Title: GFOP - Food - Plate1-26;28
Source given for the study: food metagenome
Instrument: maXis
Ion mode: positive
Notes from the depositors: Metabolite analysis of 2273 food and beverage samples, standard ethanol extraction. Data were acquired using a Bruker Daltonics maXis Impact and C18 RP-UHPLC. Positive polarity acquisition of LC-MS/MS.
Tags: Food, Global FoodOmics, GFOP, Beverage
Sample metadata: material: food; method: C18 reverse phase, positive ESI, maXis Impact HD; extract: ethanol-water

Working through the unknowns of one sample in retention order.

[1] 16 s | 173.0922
81.0454 : 62.8 "C4H5N2+ (loss of C3H8O3)", 82.0525 : 21.5, 83.0604 : 9.6 "C4H7N2+ (loss of C3H6O3)", 95.0603 : 100.0 "C5H7N2+ (loss of C2H6O3)", 96.0641 : 6.7, 107.0597 : 6.7 "C6H7N2+ (loss of CH6O3)", 108.0683 : 16.5 "C6H8N2+•", 109.0417 : 5.0, 109.0759 : 89.5 "C6H9N2+ (loss of CH2O2 + H2O)", 110.0596 : 6.5 "C6H8NO+ (loss of CH5NO2)", 110.0795 : 8.0, 111.0551 : 20.7 "C5H7N2O+ (loss of C2H6O2)", 119.0601 : 4.8 "C7H7N2+ (loss of 3 H2O)", 125.0707 : 13.4 "C6H9N2O+ (loss of CH4O2)", 137.0706 : 70.3 "C7H9N2O+ (loss of 2 H2O)", 138.0748 : 6.8, 155.0818 : 30.6 "C7H11N2O2+ (loss of H2O)", 173.0915 : 15.8 "precursor"
Assignment: [M+H]+ of C7H12N2O3; best candidate, uncertain: 4-(1H-imidazol-5-yl)butane-1,2,3-triol, OCC(O)C(O)Cc1cnc[nH]1.
Structure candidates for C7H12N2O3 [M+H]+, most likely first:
4-(1H-imidazol-5-yl)butane-1,2,3-triol, OCC(O)C(O)Cc1cnc[nH]1: 0.63
not listed: 0.37

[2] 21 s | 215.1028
95.0609 : 5.1 "C5H7N2+", 96.0691 : 27.9, 109.0756 : 16.1 "C6H9N2+", 121.0806 : 3.9, 123.0553 : 14.2 "C6H7N2O+ (loss of C3H8O3)", 123.0887 : 4.1, 124.0626 : 5.3, 125.0704 : 100.0 "C6H9N2O+ (loss of C3H6O3)", 126.0735 : 8.6, 131.0636 : 4.0, 132.0682 : 4.5, 134.0613 : 4.5, 136.0753 : 18.8 "C8H10NO+ (loss of CH5NO3)", 137.0723 : 11.4, 139.0854 : 4.8, 149.0724 : 5.4, 150.0913 : 13.4, 151.0867 : 5.8 "C8H11N2O+ (loss of CH2O2 + H2O)", 155.0826 : 15.6 "C7H11N2O2+ (loss of C2H4O2)", 161.0685 : 8.4, 171.0587 : 3.6, 178.0868 : 13.9, 179.0843 : 7.8, 185.0713 : 19.7, 187.0862 : 5.5, 196.0982 : 5.8, 199.0874 : 4.1, 215.1011 : 11.1 "precursor"
Assignment: Ion C9H15N2O4+, likely [M+H]+ of C9H14N2O4; structure open.

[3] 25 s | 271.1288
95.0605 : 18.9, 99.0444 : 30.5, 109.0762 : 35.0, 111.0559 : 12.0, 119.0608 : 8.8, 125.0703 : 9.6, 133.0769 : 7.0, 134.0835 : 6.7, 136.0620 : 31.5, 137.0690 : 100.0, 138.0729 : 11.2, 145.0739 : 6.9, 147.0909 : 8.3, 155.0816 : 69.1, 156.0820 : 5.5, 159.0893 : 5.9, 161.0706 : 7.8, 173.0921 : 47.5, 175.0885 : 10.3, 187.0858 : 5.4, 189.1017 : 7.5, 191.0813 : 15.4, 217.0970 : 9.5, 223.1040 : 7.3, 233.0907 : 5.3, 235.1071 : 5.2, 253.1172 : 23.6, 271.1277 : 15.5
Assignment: Neutral losses: H2O to 253.1172, C6H10O5 to 109.0762. Small ions: 173.0921 C7H13N2O3+, 155.0816 C7H11N2O2+, 136.0620 C5H6N5+, 119.0608 C7H7N2+, 111.0559 C5H7N2O+, 109.0762 C6H9N2+, 99.0444 C5H7O2+, 95.0605 C5H7N2+. Often a marker: 136.0620 (protonated adenine); isomers are possible.

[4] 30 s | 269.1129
121.0748 : 11.9, 131.0606 : 13.9 "C8H7N2+", 132.0682 : 18.0 "C8H8N2+•", 133.0759 : 21.8 "C8H9N2+", 134.0826 : 17.1, 135.0914 : 10.7 "C8H11N2+", 136.0602 : 24.6 "C4H10NO4+", 137.0704 : 12.8 "C7H9N2O+", 145.0756 : 16.6 "C9H9N2+", 147.0346 : 10.5, 147.0543 : 19.1, 149.0713 : 100.0 "C8H9N2O+", 150.0771 : 21.1, 161.0703 : 54.4 "C9H9N2O+", 162.0769 : 14.9 "C6H12NO4+", 163.0865 : 48.5 "C9H11N2O+", 173.0116 : 10.8, 173.0706 : 22.8 "C10H9N2O+ (loss of C2H8O4)", 175.0866 : 11.6 "C10H11N2O+ (loss of C2H6O4)", 177.0661 : 42.9 "C9H9N2O2+ (loss of C3H8O3)", 178.0724 : 17.9, 179.0803 : 12.9, 191.0815 : 42.2 "C10H11N2O2+ (loss of C2H6O3)", 196.0837 : 14.7 "C9H12N2O3+•", 209.0921 : 53.3 "C10H13N2O3+ (loss of C2H4O2)", 210.0983 : 21.9, 221.0919 : 50.9 "C11H13N2O3+ (loss of CH4O2)", 269.1134 : 45.1 "precursor"
Assignment: Ion C12H17N2O5+, likely [M+H]+ of C12H16N2O5; structure open.
Structure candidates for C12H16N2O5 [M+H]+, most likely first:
OCC1Cc2nc3c(nc2CO1)COC(CO)C3O (in silico): 0.06
OCC1Cc2nc3c(nc2CO1)C(O)C(CO)OC3 (in silico): 0.04
OCC1OCCc2nc3c(nc21)COC(CO)C3O (in silico): 0.03
not listed: 0.87

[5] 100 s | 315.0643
155.0594 : 5.3, 156.0659 : 4.8 "C7H10NO3+", 157.0782 : 5.3, 159.0602 : 10.8, 159.0927 : 6.2 "C10H11N2+", 160.0635 : 6.3, 161.0690 : 9.1, 170.0838 : 5.8, 171.0933 : 9.8, 173.0721 : 24.2, 174.0729 : 3.9, 184.0630 : 15.1 "C11H8N2O+•", 185.0713 : 24.7 "C11H9N2O+", 187.0858 : 21.6 "C11H11N2O+", 188.0895 : 5.3, 197.0709 : 17.1, 199.0869 : 100.0, 200.0883 : 11.7, 203.0816 : 5.4 "C11H11N2O2+", 215.0821 : 51.0 "C12H11N2O2+ (loss of H4O4S)", 216.0832 : 6.4, 216.1229 : 6.4, 217.0974 : 47.2 "C12H13N2O2+ (loss of H2O4S)", 218.1001 : 6.8, 233.0912 : 11.8, 234.0998 : 4.9, 297.0547 : 20.2 "C12H13N2O5S+ (loss of H2O)", 315.0641 : 15.6 "precursor"
Assignment: Tentative composition C12H15N2O6S+.

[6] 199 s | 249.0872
131.0583 : 4.6, 145.0689 : 3.5, 147.0553 : 23.9 "C8H7N2O+", 160.0602 : 3.8, 161.0710 : 10.0 "C9H9N2O+ (loss of C3H4O3)", 173.0695 : 5.5, 175.0517 : 9.5, 176.0588 : 100.0 "C9H8N2O2+•", 177.0620 : 9.2, 189.0691 : 15.6, 190.0715 : 11.2, 249.0880 : 16.2 "precursor"
Assignment: Ion C12H13N2O4+, likely [M+H]+ of C12H12N2O4; structure open.

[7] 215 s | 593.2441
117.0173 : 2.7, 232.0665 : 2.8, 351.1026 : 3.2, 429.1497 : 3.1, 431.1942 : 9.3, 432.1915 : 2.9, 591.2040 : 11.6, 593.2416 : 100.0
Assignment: Tentative composition C26H41O15+. This ion alone may not settle the call.

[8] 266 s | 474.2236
86.0937 : 4.6, 104.1064 : 14.8 "C5H14NO+", 105.1104 : 4.2, 146.9818 : 19.7 "C2H5NaO4P+", 269.1774 : 8.3, 291.1535 : 15.7, 292.1615 : 7.2, 415.1491 : 100.0 "C17H29NaO8P+ (loss of C3H9N)", 416.1506 : 19.7, 471.2173 : 8.3, 474.2239 : 8.1 "precursor"
Assignment: A weak lead: LPC 12:2;O, C20H38NO8P, [M+Na]+. This ion alone may not settle the call.

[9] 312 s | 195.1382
67.0549 : 6.5 "C5H7+", 77.0400 : 9.1, 79.0545 : 49.3 "C6H7+", 81.0710 : 100.0, 83.0496 : 22.4 "C5H7O+", 91.0548 : 88.4 "C7H7+", 92.0591 : 6.0, 93.0703 : 40.6 "C7H9+", 95.0478 : 15.4, 95.0865 : 26.1 "C7H11+", 97.0657 : 11.3 "C6H9O+ (loss of C6H10O)", 105.0462 : 35.9, 105.0695 : 44.7 "C8H9+ (loss of C4H10O2)", 107.0523 : 6.2, 107.0870 : 27.4, 115.0535 : 11.2 "C9H7+ (loss of C3H12O2)", 117.0695 : 23.3 "C9H9+ (loss of C3H10O2)", 130.0766 : 6.3, 131.0854 : 39.2 "C10H11+ (loss of C2H8O2)", 133.1002 : 29.4, 134.1058 : 9.3, 135.0436 : 11.0, 135.0782 : 9.0, 135.1172 : 19.3 "C10H15+ (loss of C2H4O2)", 138.0646 : 6.1, 149.1328 : 15.8 "C11H17+ (loss of CH2O2)", 159.1142 : 6.5, 177.1279 : 7.0 "C12H17O+ (loss of H2O)"
Assignment: The ion is C12H19O2+.

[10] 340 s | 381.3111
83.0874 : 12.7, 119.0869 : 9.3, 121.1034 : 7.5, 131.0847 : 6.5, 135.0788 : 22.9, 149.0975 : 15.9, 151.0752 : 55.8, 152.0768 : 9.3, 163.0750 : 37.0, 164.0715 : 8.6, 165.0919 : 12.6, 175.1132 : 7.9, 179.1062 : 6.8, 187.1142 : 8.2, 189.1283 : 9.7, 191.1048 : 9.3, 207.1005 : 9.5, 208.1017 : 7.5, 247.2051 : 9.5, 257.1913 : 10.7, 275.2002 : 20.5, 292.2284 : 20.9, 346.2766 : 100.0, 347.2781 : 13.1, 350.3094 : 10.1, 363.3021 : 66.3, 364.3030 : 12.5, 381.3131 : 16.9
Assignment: Unassigned.

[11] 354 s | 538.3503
86.0971 : 3.6, 104.1078 : 19.0 "C5H14NO+", 105.1126 : 3.0, 124.9967 : 4.3, 166.0630 : 3.4, 184.0733 : 100.0 "C5H15NO4P+", 185.0761 : 3.4, 258.1114 : 3.5, 520.3383 : 6.6 "C26H51NO7P+ (loss of H2O)", 538.3512 : 40.4 "precursor"
Assignment: Probably LPC 18:1;O, C26H52NO8P, as [M+H]+.
